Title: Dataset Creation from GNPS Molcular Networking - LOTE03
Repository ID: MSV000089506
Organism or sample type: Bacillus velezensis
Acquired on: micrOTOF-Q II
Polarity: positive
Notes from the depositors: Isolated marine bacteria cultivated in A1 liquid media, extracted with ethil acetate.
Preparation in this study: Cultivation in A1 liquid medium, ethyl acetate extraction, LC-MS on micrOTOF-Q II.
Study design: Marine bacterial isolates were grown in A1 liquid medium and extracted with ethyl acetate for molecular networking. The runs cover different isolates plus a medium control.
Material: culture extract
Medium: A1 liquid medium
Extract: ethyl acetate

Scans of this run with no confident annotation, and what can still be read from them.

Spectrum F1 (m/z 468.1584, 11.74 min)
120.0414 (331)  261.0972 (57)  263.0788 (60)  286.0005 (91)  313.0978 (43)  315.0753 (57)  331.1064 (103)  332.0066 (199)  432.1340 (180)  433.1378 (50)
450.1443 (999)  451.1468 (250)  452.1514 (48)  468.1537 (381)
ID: Neutral losses: H2O to 450.1443, 2 H2O to 432.1340. Tentative formulas, best first: C24H23FN3O6+ 0.20.

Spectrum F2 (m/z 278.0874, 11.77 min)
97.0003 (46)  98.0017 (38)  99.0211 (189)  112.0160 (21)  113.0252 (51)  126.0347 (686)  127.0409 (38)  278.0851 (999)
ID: Not annotated.

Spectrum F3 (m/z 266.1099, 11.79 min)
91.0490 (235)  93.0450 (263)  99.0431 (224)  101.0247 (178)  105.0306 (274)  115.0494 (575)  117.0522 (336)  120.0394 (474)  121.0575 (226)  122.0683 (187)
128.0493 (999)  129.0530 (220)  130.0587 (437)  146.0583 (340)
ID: Fragments with one fitting formula: 115.0494 C4H7N2O2+.
